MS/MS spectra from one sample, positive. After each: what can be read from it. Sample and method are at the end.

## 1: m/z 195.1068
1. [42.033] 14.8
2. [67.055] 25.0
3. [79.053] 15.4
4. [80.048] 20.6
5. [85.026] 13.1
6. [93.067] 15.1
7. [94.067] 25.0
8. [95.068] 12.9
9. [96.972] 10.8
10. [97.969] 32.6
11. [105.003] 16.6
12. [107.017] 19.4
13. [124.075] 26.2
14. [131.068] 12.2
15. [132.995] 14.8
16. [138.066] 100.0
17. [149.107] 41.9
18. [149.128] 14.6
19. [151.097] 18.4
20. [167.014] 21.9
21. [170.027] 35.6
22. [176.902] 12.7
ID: Formula: undetermined. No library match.

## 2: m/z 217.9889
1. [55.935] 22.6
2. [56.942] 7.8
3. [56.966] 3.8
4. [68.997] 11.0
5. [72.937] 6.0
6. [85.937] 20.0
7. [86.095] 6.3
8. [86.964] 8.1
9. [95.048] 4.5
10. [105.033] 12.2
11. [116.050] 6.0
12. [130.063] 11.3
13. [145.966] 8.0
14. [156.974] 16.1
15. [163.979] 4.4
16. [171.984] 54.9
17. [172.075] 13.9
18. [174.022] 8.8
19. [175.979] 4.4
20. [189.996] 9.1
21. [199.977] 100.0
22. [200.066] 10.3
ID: Precursor loses H2O to 199.977, CH2O2 to 171.984. Formula: undetermined. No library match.

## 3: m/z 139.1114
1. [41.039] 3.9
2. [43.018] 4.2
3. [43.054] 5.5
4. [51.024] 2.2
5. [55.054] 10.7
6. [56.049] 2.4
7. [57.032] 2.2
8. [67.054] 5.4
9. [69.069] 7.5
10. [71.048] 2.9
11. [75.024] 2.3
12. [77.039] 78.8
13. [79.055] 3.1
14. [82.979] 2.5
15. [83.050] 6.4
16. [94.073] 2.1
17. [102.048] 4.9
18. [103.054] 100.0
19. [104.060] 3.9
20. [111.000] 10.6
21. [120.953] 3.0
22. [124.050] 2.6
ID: Likely formula C9H14O ([M+H]+, ion C9H15O+). Much of the strong signal is not assigned to this ion.

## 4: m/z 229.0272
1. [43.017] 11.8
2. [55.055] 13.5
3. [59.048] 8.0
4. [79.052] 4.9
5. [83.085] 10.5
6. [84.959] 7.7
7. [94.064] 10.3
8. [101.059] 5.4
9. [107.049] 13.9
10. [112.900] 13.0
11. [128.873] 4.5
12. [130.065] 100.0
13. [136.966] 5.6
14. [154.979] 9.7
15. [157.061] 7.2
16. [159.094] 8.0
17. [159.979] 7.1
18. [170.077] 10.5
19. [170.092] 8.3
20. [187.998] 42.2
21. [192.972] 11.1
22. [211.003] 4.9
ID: Fragments with one fitting formula: 59.048 C3H7O+, 55.055 C4H7+, 43.017 C2H3O+. Formula: undetermined. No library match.

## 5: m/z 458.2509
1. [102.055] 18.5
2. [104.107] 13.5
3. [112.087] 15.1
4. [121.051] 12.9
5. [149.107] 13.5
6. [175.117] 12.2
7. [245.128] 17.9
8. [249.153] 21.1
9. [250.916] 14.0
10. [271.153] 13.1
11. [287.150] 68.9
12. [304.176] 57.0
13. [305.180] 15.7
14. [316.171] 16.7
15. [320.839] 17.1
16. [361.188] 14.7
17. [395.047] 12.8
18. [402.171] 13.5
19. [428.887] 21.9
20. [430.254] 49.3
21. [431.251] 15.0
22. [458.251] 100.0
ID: Precursor loses CO to 430.254. Fragments with one fitting formula: 104.107 C5H14NO+, 102.055 C4H8NO2+. Often a marker: 104.107 (choline); isomers are possible. Formula: undetermined. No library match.

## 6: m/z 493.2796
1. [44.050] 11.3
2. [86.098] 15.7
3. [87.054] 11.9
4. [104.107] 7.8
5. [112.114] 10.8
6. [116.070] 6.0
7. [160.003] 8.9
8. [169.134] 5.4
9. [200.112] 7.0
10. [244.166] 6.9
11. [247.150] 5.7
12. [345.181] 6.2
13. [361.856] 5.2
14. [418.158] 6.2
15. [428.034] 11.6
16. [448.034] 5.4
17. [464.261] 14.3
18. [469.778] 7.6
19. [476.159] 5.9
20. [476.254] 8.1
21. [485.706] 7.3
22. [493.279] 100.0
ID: Precursor loses NH3 to 476.254. Fragments with one fitting formula: 169.134 C9H17N2O+, 116.070 C5H10NO2+, 104.107 C5H14NO+, 86.098 C5H12N+, 44.050 C2H6N+. Often a marker: 104.107 (choline), 86.098 (leucine or isoleucine immonium); isomers are possible. Formula: undetermined. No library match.

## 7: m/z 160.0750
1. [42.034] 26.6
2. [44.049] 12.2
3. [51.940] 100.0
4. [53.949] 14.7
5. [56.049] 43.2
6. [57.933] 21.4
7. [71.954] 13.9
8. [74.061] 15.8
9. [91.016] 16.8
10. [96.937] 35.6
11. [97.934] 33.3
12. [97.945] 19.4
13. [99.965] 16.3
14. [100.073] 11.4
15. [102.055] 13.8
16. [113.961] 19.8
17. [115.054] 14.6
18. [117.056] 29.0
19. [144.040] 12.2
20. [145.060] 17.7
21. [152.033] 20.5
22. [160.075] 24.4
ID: Best ion formula, uncertain: C10H10NO+. Much of the strong signal is not assigned to this ion.

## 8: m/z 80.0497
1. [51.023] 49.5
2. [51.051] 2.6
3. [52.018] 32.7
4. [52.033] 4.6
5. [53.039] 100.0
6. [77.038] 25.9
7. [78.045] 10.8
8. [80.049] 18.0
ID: [M+H]+ of C5H5N; a weak lead is Pyridine, c1ccncc1 or something close to it.
Peak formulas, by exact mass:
  m/z 51.023 C4H3+ loss of CH3N
  m/z 52.018 C3H2N+ loss of C2H4
  m/z 53.039 C4H5+ loss of HCN
Chance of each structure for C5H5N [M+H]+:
  Pyridine, c1ccncc1: 36%
  2-ethenylazete, C=CC1=CC=N1: 9%
  azafulvene, C=C1C=CC=N1: 5%
  not listed: 50%

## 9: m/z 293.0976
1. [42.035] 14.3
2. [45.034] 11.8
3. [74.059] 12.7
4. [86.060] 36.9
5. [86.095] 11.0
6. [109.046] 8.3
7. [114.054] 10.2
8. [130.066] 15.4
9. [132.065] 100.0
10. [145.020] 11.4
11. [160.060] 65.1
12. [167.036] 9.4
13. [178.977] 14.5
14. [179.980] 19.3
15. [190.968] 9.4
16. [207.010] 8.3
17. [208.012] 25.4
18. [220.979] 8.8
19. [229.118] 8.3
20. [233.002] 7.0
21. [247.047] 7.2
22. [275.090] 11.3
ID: Likely EDTA, O=C(O)CN(CCN(CC(=O)O)CC(=O)O)CC(=O)O (C10H16N2O8, [M+H]+). Class: Carboxylic acids and derivatives.
Peak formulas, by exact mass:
  m/z 42.035 C2H4N+
  m/z 45.034 C2H5O+
  m/z 74.059 C3H8NO+
  m/z 86.060 C4H8NO+
  m/z 86.095 C5H12N+
  m/z 114.054 C5H8NO2+ loss of C5H9NO6
  m/z 130.066 C9H8N+ loss of CH9NO8
  m/z 132.065 C5H10NO3+ loss of C5H7NO5
  m/z 160.060 C6H10NO4+ loss of C4H7NO4
Chance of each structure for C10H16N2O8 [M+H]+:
  EDTA, O=C(O)CN(CCN(CC(=O)O)CC(=O)O)CC(=O)O: 77%
  O=CC(O)N(CCN(CC(=O)O)CC(=O)O)CC(=O)O: 8%
  CC(=O)ON(CCN(CC(=O)O)CC(=O)O)CC(=O)O: 3%
  not listed: 12%

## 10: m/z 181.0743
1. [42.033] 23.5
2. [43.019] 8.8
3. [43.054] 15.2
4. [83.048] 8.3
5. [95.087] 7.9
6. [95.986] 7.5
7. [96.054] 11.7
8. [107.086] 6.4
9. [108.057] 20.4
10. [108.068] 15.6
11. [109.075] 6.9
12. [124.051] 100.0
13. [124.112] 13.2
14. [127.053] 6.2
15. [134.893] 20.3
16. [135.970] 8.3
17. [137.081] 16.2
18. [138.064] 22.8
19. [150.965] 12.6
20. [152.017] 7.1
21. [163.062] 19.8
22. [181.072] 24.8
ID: Best ion formula, uncertain: C10H10N2Na+. Another ion of the same compound would help confirm this. Much of the strong signal is not assigned to this ion.

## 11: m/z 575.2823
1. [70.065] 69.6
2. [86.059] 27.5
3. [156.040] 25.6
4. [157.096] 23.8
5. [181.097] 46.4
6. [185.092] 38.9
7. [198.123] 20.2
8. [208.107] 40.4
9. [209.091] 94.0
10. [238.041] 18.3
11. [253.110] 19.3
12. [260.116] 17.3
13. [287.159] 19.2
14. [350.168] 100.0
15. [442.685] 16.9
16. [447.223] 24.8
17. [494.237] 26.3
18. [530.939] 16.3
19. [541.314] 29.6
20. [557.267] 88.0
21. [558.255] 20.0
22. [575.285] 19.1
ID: Precursor loses NH3 to 558.255. Fragments with one fitting formula: 86.059 C4H8NO+, 70.065 C4H8N+. Often a marker: 70.065 (proline immonium); isomers are possible. Candidate ion formulas, none certain: C26H43N2O12+ 0.08. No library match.

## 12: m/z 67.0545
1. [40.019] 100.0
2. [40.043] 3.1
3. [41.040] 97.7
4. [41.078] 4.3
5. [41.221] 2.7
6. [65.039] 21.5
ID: Best ion formula, uncertain: C5H7+.

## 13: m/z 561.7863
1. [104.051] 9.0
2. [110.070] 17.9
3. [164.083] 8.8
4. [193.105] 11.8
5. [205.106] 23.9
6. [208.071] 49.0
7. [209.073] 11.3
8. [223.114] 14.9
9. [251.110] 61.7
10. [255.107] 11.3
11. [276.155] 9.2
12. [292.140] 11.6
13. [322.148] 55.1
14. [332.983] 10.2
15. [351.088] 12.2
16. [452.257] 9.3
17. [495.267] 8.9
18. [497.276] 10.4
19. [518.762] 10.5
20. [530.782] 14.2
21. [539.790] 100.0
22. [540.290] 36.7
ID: Formula: undetermined. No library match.

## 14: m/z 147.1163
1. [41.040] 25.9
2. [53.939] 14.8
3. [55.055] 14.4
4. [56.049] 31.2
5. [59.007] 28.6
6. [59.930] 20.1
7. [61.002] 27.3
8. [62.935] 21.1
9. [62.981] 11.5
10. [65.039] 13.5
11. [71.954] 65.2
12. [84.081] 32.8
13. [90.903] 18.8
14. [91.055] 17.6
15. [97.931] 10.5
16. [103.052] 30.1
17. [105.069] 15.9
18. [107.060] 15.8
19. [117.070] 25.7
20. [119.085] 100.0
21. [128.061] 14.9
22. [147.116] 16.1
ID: Precursor loses C2H4 to 119.085, C3H6 to 105.069. Fragments with one fitting formula: 119.085 C9H11+, 117.070 C9H9+, 91.055 C7H7+, 65.039 C5H5+, 55.055 C4H7+. Often a marker: 91.055 (benzyl or tropylium); isomers are possible. Formula: undetermined. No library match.

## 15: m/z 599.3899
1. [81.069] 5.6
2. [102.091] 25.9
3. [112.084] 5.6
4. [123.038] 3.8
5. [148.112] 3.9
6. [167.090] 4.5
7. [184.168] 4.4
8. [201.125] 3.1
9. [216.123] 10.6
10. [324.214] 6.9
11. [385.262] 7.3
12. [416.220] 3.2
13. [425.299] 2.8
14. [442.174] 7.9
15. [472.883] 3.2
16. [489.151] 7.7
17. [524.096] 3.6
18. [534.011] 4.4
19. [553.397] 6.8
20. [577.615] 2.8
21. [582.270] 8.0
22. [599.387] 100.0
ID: Fragments with one fitting formula: 148.112 C10H14N+, 81.069 C6H9+. Formula: undetermined. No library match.

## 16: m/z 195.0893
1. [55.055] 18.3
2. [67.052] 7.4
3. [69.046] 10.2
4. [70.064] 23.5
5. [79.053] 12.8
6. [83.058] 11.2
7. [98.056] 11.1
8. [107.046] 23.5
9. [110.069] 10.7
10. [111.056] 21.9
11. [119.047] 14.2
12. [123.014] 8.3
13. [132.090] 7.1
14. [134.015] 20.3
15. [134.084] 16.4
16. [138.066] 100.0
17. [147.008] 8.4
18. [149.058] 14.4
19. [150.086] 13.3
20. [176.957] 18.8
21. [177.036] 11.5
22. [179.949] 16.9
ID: Fragments with one fitting formula: 111.056 C5H7N2O+, 70.064 C4H8N+, 69.046 C3H5N2+, 55.055 C4H7+. Often a marker: 70.064 (proline immonium); isomers are possible. Formula: undetermined. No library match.

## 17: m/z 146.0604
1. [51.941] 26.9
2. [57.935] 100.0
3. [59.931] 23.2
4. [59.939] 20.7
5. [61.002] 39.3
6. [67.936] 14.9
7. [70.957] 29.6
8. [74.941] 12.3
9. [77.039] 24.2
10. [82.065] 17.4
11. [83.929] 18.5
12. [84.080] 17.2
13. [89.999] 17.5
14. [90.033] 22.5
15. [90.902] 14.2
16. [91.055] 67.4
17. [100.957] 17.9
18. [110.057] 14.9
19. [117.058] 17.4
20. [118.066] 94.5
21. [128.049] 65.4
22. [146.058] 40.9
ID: Best ion formula, uncertain: C9H8NO+. Much of the strong signal is not assigned to this ion.

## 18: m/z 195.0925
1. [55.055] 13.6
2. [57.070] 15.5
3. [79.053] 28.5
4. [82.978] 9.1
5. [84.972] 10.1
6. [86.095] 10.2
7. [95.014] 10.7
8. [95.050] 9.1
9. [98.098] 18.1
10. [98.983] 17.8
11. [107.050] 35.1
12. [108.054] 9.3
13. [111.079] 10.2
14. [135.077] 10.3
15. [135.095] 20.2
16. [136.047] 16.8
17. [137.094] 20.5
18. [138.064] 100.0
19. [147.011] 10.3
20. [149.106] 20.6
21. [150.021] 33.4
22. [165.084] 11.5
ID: Fragments with one fitting formula: 57.070 C4H9+, 55.055 C4H7+. Formula: undetermined. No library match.

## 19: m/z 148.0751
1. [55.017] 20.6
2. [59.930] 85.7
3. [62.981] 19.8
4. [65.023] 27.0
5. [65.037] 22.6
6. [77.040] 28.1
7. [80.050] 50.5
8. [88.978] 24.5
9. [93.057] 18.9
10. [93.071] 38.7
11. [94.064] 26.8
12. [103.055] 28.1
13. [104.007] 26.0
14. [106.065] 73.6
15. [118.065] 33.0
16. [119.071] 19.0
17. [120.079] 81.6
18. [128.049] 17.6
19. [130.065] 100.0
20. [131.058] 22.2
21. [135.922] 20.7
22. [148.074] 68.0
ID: Likely formula C9H9NO ([M+H]+, ion C9H10NO+).
Peak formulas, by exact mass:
  m/z 55.017 C3H3O+ loss of C6H7N
  m/z 80.050 C5H6N+ loss of C4H4O
  m/z 93.071 C7H9+ loss of C2HNO
  m/z 106.065 C7H8N+ loss of C2H2O
  m/z 118.065 C8H8N+ loss of CH2O
  m/z 120.079 C8H10N+ loss of CO
  m/z 130.065 C9H8N+ loss of H2O
  m/z 148.074 precursor

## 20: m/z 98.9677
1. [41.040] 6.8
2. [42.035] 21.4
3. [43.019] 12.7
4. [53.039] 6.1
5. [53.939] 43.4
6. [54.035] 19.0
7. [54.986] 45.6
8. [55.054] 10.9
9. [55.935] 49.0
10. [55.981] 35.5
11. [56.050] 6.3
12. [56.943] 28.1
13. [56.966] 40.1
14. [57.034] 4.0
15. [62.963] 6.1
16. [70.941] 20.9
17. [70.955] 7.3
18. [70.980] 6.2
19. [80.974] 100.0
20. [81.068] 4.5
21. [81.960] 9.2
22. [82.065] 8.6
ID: Reads as inorganic or metal-containing ion.

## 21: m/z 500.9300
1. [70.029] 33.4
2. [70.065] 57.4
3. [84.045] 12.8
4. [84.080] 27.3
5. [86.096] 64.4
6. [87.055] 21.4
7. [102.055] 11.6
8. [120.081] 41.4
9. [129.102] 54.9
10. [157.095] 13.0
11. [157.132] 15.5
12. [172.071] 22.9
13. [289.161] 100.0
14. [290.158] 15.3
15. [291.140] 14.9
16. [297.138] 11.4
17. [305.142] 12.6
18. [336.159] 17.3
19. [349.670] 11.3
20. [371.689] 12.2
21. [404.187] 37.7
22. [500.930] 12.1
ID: Fragments with one fitting formula: 172.071 C6H10N3O3+, 120.081 C8H10N+, 102.055 C4H8NO2+, 87.055 C3H7N2O+, 86.096 C5H12N+, 84.080 C5H10N+, 84.045 C4H6NO+, 70.065 C4H8N+, 70.029 C3H4NO+. Often a marker: 120.081 (phenylalanine immonium), 86.096 (leucine or isoleucine immonium), 84.080 (lysine or pipecolate immonium); isomers are possible. Formula: undetermined. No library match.

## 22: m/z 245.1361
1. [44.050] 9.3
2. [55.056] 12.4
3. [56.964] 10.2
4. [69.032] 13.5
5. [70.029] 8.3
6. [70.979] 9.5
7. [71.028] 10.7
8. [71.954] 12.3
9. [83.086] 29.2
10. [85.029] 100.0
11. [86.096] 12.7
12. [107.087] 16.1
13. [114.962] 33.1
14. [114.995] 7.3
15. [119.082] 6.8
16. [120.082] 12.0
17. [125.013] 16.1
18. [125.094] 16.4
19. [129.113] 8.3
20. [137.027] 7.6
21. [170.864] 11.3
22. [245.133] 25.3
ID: Fragments with one fitting formula: 120.082 C8H10N+, 86.096 C5H12N+, 83.086 C6H11+, 70.029 C3H4NO+, 44.050 C2H6N+. Formula: undetermined. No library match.

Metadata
Source: Homo sapiens
Acquired on: 6545 Q-TOF LC/MS
Study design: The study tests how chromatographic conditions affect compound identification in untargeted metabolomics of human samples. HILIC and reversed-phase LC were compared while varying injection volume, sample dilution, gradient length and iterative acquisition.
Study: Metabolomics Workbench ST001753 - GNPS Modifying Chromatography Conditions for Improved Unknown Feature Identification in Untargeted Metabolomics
Keywords: GNPS
Accession: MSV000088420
